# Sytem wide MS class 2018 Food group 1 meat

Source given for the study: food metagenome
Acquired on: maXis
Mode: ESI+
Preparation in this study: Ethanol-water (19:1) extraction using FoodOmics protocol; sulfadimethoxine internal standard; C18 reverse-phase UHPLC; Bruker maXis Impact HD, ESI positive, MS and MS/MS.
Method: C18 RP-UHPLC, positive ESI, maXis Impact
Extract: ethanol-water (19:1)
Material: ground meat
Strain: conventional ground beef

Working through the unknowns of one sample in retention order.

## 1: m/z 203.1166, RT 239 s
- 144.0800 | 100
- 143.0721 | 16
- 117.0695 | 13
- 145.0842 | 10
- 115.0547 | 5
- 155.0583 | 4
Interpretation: Fragments with one fitting formula: 117.0695 C9H9+, 115.0547 C9H7+. No formula scored well. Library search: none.

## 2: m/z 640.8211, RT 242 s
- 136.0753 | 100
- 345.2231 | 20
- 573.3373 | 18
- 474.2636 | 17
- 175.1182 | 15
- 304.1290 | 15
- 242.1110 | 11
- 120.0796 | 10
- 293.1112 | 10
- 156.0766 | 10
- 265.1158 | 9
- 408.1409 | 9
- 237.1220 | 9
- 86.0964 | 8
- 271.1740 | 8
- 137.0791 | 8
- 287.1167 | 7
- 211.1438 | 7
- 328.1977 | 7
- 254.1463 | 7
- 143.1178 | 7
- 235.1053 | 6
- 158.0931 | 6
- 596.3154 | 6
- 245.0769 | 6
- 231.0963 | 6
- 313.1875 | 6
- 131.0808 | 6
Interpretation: Fragments with one fitting formula: 156.0766 C6H10N3O2+, 86.0964 C5H12N+. No formula scored well. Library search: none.

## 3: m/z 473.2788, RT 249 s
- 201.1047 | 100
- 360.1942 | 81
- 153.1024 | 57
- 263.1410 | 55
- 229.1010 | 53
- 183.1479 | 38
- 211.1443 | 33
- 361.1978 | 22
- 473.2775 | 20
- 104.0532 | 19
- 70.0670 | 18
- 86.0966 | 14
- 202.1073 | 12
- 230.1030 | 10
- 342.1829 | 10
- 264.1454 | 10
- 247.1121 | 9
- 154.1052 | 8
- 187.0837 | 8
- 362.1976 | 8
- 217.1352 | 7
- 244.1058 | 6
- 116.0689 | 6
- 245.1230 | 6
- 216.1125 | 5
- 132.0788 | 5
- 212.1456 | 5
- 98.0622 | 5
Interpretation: C22H41N4O5S+; most likely C22H40N4O5S as [M+H]+. No structure assigned.

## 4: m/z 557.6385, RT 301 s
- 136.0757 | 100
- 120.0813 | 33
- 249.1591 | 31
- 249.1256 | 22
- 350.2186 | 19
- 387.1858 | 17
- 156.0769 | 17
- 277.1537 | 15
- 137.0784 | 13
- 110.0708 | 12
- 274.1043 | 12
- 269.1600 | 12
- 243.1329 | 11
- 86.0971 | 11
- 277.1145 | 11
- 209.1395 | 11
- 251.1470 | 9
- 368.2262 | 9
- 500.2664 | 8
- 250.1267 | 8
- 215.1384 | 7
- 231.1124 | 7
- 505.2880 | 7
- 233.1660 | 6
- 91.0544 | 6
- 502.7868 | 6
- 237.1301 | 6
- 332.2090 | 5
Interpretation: Fragments with one fitting formula: 156.0769 C6H10N3O2+, 136.0757 C8H10NO+, 120.0813 C8H10N+. Possible markers: 136.0757 (tyrosine immonium), 120.0813 (phenylalanine immonium). No formula scored well. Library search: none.

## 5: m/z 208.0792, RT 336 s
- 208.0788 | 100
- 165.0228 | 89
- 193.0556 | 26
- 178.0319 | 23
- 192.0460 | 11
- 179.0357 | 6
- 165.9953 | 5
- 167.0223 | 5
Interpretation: Tentative composition C11H14NOS+. The call may need more than this one scan.

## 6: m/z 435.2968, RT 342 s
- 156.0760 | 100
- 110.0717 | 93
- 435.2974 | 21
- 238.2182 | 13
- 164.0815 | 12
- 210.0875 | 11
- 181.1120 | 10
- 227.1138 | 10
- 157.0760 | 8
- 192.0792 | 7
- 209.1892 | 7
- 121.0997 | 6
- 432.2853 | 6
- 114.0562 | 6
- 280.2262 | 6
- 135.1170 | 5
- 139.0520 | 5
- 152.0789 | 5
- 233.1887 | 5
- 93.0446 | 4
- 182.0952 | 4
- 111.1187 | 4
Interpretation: Main product ions: 227.1138 C9H15N4O3+, 210.0875 C9H12N3O3+, 164.0815 C8H10N3O+, 157.0760 C10H9N2+, 135.1170 C10H15+, 110.0717 C5H8N3+. C23H39N4O4+; most likely C23H38N4O4 as [M+H]+. No structure assigned.

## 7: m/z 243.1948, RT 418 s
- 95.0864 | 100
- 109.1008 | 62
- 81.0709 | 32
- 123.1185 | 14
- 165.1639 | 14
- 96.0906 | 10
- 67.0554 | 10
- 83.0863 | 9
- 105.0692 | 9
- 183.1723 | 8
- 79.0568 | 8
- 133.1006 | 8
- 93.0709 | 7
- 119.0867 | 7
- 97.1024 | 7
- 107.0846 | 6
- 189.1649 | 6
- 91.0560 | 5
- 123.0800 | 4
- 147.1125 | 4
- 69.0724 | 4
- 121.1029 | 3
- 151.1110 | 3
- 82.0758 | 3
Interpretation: C14H27O3+; most likely C14H26O3 as [M+H]+. No structure assigned. A better scan would help confirm this. Estimated probability 0.75.
Chance of each structure for C14H26O3 [M+H]+: 13-keto myristic acid, CC(=O)CCCCCCCCCCCC(=O)O: 0.10; not listed: 0.90

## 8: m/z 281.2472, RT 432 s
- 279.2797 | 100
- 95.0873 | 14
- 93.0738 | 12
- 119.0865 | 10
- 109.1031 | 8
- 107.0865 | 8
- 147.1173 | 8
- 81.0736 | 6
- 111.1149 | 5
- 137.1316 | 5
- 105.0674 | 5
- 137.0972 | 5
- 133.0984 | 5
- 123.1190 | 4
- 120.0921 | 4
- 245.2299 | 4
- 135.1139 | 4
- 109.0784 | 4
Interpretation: Tentative composition C18H33O2+. Some main peaks are unassigned, so the spectrum may be mixed.

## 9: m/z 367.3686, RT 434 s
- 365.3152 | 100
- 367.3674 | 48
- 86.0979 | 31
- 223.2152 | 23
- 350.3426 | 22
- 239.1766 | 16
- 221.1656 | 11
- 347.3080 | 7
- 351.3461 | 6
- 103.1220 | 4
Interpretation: Mass differences fit NH3 to 350.3426. Tentative composition C23H47N2O+.

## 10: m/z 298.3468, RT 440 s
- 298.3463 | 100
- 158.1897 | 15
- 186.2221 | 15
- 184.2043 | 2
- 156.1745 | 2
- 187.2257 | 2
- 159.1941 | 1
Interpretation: Tentative composition C20H44N+. The call may need more than this one scan. Estimated probability 0.64.

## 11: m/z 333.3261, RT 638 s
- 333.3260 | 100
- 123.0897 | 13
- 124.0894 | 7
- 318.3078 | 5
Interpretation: Composition C22H41N2+; not identified further. A better scan would help confirm this.
